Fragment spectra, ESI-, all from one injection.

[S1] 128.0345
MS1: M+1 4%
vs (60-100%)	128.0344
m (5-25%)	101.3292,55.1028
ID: Composition C5H6NO3-; not identified further. Another ion of the same compound would help confirm this. Retention 166 s. CE 57.

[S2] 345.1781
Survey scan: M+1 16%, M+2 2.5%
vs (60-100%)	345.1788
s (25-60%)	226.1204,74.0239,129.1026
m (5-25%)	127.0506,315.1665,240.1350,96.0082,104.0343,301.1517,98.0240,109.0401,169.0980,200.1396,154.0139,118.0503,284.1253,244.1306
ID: Likely magnesium adduct ion: MgC18H27NO4-. Estimated probability 0.54. Retention 166 s. CE 57.

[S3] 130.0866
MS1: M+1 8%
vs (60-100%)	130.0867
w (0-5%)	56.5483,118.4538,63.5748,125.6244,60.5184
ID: Ion formula probably C6H12NO2-. This scan alone may not settle the call. Retention 166 s. CE 57.

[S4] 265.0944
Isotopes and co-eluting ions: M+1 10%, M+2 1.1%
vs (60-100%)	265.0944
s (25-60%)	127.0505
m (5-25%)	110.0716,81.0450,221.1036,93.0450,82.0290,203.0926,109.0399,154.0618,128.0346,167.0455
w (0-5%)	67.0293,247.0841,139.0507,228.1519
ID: [M-H]- of C11H14N4O4; probably O=C1CCC(C(=O)NC(Cc2cnc[nH]2)C(=O)O)N1 or a near isomer. Likely class: Carboxylic acids and derivatives. Estimated probability 0.71. Retention 166 s. CE 57.
Ranked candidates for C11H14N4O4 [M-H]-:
- O=C1CCC(C(=O)NC(Cc2cnc[nH]2)C(=O)O)N1 (0.71)
- other (0.29)
Peaks:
- 265.0944: C11H13N4O4- precursor
- 247.0841: C11H11N4O3- loss of H2O
- 221.1036: C10H13N4O2- loss of CO2
- 203.0926: C10H11N4O- loss of CH2O3
- 167.0455: C7H7N2O3- loss of C4H6N2O
- 154.0618: C6H8N3O2-
- 139.0507: C6H7N2O2-
- 128.0346: C5H6NO3-
- 127.0505: C5H7N2O2-
- 110.0716: C5H8N3-
- 109.0399: C5H5N2O-
- 93.0450: C5H5N2-
- 82.0290: C4H4NO-
- 81.0450: C4H5N2-
- 67.0293: C3H3N2-

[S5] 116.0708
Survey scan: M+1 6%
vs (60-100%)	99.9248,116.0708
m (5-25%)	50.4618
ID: Composition C5H10NO2-; not identified further. This scan alone may not settle the call. Retention 167 s. CE 57.

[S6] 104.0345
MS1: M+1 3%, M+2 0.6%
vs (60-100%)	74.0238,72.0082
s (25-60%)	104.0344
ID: [M-H]- of C3H7NO3, probably SERINE, NC(CO)C(=O)O. Likely class: Carboxylic acids and derivatives. This scan alone may not settle the call. Estimated probability 0.86. Retention 167 s. CE 57.
Ranked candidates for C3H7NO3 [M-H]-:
- SERINE, NC(CO)C(=O)O (0.86)
- other (0.14)
Peaks:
- 104.0344: C3H6NO3- precursor
- 74.0238: C2H4NO2- glycinate
- 72.0082: C2H2NO2- loss of CH4O

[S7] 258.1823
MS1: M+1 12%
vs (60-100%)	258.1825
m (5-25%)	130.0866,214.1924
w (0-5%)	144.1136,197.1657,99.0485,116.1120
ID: [M-H]- of C12H25N3O3; probably H-Lys-Leu-OH, CC(C)CC(NC(=O)C(N)CCCCN)C(=O)O or a near isomer. Likely class: Carboxylic acids and derivatives. Estimated probability 0.72. Retention 168 s. CE 57.
Ranked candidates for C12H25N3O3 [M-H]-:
- H-Lys-Leu-OH, CC(C)CC(NC(=O)C(N)CCCCN)C(=O)O (0.38)
- Lysyl-Isoleucine, CCC(C)C(NC(=O)C(N)CCCCN)C(=O)O (0.14)
- other (0.48)
Peaks:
- 258.1825: C12H24N3O3- precursor
- 214.1924: C11H24N3O- loss of CO2
- 197.1657: C11H21N2O- loss of CH3NO2
- 144.1136: C6H14N3O-
- 130.0866: C6H12NO2-

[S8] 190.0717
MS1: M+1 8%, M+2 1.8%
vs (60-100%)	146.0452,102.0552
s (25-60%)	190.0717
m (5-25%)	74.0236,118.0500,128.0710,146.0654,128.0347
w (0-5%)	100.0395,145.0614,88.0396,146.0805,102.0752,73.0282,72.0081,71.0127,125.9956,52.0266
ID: Tentatively N-lactoylthreonine, CC(O)C(=O)NC(C(=O)O)C(C)O (C7H13NO5, [M-H]-). Likely class: Carboxylic acids and derivatives. Estimated probability 0.64. Retention 169 s. CE 57.
Ranked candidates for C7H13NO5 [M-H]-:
- N-lactoylthreonine, CC(O)C(=O)NC(C(=O)O)C(C)O (0.64)
- other (0.36)
Peaks:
- 190.0717: C7H12NO5- precursor
- 146.0452: C5H8NO4- loss of C2H4O
- 128.0710: C6H10NO2- loss of CH2O3
- 128.0347: C5H6NO3- loss of C2H6O2
- 118.0500: C4H8NO3- loss of C3H4O2
- 102.0552: C4H8NO2- loss of C3H4O3
- 100.0395: C4H6NO2- loss of C3H6O3
- 74.0236: C2H4NO2-

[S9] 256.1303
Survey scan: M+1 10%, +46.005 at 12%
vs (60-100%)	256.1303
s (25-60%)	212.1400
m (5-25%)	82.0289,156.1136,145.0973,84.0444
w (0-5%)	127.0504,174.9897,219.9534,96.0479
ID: [M-H]- of C11H19N3O4; probably PyroGlu-Lys, NCCCCC(NC(=O)C1CCC(=O)N1)C(=O)O or a near isomer. Likely class: Carboxylic acids and derivatives. Estimated probability 0.70. Retention 169 s. CE 57.
Ranked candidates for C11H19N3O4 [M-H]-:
- PyroGlu-Lys, NCCCCC(NC(=O)C1CCC(=O)N1)C(=O)O (0.70)
- other (0.30)
Peaks:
- 256.1303: C11H18N3O4- precursor
- 212.1400: C10H18N3O2- loss of CO2
- 156.1136: C7H14N3O-
- 145.0973: C6H13N2O2-
- 127.0504: C5H7N2O2-
- 84.0444: C4H6NO-
- 82.0289: C4H4NO-

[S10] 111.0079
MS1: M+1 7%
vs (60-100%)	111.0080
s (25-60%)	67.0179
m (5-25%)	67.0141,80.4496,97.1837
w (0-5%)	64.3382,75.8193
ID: Composition C5H3O3-; not identified further. This scan alone may not settle the call. Retention 169 s. CE 57.

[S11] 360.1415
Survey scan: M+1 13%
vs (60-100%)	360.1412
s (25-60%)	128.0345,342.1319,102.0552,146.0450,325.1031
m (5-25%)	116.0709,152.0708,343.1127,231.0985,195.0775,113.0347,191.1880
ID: [M-H]- of C14H23N3O8; probably Asp-Val-Glu, CC(C)C(NC(=O)C(N)CC(=O)O)C(=O)NC(CCC(=O)O)C(=O)O or a near isomer. Likely class: Polypeptides. Estimated probability 0.70. Retention 169 s. CE 57.
Ranked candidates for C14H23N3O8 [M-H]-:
- Asp-Val-Glu, CC(C)C(NC(=O)C(N)CC(=O)O)C(=O)NC(CCC(=O)O)C(=O)O (0.70)
- other (0.30)
Peaks:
- 360.1412: C14H22N3O8- precursor
- 343.1127: C14H19N2O8- loss of NH3
- 325.1031: C14H17N2O7- loss of H2O + NH3
- 231.0985: C9H15N2O5-
- 195.0775: C9H11N2O3-
- 152.0708: C8H10NO2-
- 146.0450: C5H8NO4-
- 128.0345: C5H6NO3-
- 116.0709: C5H10NO2-
- 113.0347: C4H5N2O2-
- 102.0552: C4H8NO2-

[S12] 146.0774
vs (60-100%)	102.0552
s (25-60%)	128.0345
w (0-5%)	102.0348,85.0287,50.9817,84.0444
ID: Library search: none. No formula scored well. The spectrum may be mixed. Retention 169 s. CE 57.

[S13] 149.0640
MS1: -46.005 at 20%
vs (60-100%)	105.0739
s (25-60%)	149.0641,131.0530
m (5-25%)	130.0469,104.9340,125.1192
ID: Ion formula probably C6H13O2S-. This scan alone may not settle the call. Estimated probability 0.70. Retention 170 s. CE 57.
Peaks:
- 149.0641: C6H13O2S- precursor
- 131.0530: C6H11OS- loss of H2O
- 105.0739: C5H13S- loss of CO2

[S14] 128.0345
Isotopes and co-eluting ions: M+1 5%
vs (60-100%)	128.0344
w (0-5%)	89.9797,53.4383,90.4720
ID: Composition C5H6NO3-; not identified further. Another ion of the same compound would help confirm this. Retention 170 s. CE 57.

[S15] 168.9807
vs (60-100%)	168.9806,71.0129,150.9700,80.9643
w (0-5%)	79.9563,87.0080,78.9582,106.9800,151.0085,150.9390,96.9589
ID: [M-H]- of C3H6O6S, probably 3-sulfolactic acid, O=C(O)C(O)CS(=O)(=O)O. Estimated probability 0.77. Retention 171 s. CE 57.
Ranked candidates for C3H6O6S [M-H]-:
- 3-sulfolactic acid, O=C(O)C(O)CS(=O)(=O)O (0.77)
- other (0.23)
Peaks:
- 168.9806: C3H5O6S- precursor
- 150.9700: C3H3O5S- loss of H2O
- 80.9643: HO3S- loss of C3H4O3
- 71.0129: C3H3O2- loss of H2O4S

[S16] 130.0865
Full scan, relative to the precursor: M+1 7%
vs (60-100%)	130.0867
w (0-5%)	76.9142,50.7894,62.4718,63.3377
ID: Ion formula probably C6H12NO2-. This scan alone may not settle the call. Retention 171 s. CE 57.

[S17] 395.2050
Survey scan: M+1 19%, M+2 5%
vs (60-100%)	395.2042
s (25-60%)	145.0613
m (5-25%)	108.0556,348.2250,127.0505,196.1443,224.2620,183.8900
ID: [M-H]- of C17H28N6O5; a weak lead is CCC(C)C(NC(=O)C(N)Cc1cnc[nH]1)C(=O)NC(CCC(N)=O)C(=O)O or something close to it. Likely class: Polypeptides. This scan alone may not settle the call. Estimated probability 0.50. Retention 171 s. CE 57.
Ranked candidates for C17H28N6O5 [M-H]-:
- CC(C)CC(NC(=O)C(N)Cc1cnc[nH]1)C(=O)NC(CCC(N)=O)C(=O)O (0.06)
- CCC(C)C(NC(=O)C(N)Cc1cnc[nH]1)C(=O)NC(CCC(N)=O)C(=O)O (0.05)
- other (0.89)
Peaks:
- 395.2042: C17H27N6O5- precursor
- 196.1443: C10H18N3O-
- 145.0613: C5H9N2O3-
- 127.0505: C5H7N2O2-
- 108.0556: C5H6N3-

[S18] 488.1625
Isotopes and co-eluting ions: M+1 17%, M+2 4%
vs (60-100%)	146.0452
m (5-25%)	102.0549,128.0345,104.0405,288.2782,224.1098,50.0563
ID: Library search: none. No formula scored well. Retention 171 s. CE 57.

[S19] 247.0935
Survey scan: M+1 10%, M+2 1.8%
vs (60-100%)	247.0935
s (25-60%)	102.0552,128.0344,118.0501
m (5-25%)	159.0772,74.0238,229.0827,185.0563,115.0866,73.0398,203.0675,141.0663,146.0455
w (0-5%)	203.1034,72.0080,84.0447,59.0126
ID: [M-H]- of C9H16N2O6; a weak lead is Thr-Glu, CC(O)C(N)C(=O)NC(CCC(=O)O)C(=O)O or something close to it. Likely class: Carboxylic acids and derivatives. Estimated probability 0.66. Retention 172 s. CE 57.
Ranked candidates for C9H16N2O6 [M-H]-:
- Thr-Glu, CC(O)C(N)C(=O)NC(CCC(=O)O)C(=O)O (0.66)
- other (0.34)
Peaks:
- 247.0935: C9H15N2O6- precursor
- 229.0827: C9H13N2O5- loss of H2O
- 203.1034: C8H15N2O4- loss of CO2
- 203.0675: C7H11N2O5- loss of C2H4O
- 185.0563: C7H9N2O4- loss of C2H6O2
- 159.0772: C6H11N2O3- loss of C3H4O3
- 146.0455: C5H8NO4-
- 141.0663: C6H9N2O2-
- 128.0344: C5H6NO3-
- 118.0501: C4H8NO3-
- 115.0866: C5H11N2O-
- 102.0552: C4H8NO2-
- 84.0447: C4H6NO-
- 74.0238: C2H4NO2-
- 73.0398: C2H5N2O-
- 72.0080: C2H2NO2-

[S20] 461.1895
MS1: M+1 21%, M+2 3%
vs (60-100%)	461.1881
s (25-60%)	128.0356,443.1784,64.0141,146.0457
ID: Ion formula probably C18H29N4O10-. Estimated probability 0.54. Retention 172 s. CE 57.
Peaks:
- 461.1881: C18H29N4O10- precursor
- 443.1784: C18H27N4O9- loss of H2O
- 146.0457: C5H8NO4-
- 128.0356: C5H6NO3-

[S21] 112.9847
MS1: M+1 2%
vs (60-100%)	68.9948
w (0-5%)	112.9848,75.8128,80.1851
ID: C2F3O2-; most likely C2HF3O2 as [M-H]-. No structure assigned. This scan alone may not settle the call. Estimated probability 0.90. Retention 173 s. CE 57.
Ranked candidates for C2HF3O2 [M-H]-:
- Trifluoroacetic acid, O=C(O)C(F)(F)F (0.43)
- 2,2-difluoro-2-hydroxyacetyl fluoride, O=C(F)C(O)(F)F (0.04)
- other (0.53)
Peaks:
- 112.9848: C2F3O2- precursor
- 68.9948: CF3- loss of CO2

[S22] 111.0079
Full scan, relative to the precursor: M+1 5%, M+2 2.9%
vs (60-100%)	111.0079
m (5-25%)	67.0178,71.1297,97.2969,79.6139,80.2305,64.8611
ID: Composition C5H3O3-; not identified further. This scan alone may not settle the call. Retention 173 s. CE 57.

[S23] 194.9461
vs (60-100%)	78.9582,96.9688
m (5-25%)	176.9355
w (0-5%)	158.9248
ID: Likely inorganic or metal-containing ion. Estimated probability 0.80. Retention 174 s. CE 57.

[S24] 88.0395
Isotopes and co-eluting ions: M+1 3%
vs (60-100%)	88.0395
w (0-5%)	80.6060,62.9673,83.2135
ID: Ion formula probably C3H6NO2-. May be an in-source fragment. Retention 174 s. CE 57.

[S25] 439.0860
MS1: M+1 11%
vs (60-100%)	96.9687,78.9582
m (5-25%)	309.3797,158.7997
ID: Ion formula probably C12H24O15P-. Another ion of the same compound would help confirm this. Estimated probability 0.76. Retention 174 s. CE 57.
Peaks:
- 96.9687: H2O4P-
- 78.9582: O3P-

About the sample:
MS platform: Thermo Q Exactive HF hybrid Orbitrap
Dose: 20 µM
Run type: medium control
Material: bacterial growth medium
Treatment: Naphazolinehydrochloride
Medium: Brain Heart Infusion
Sample: sample source: bacterial growth media
Project: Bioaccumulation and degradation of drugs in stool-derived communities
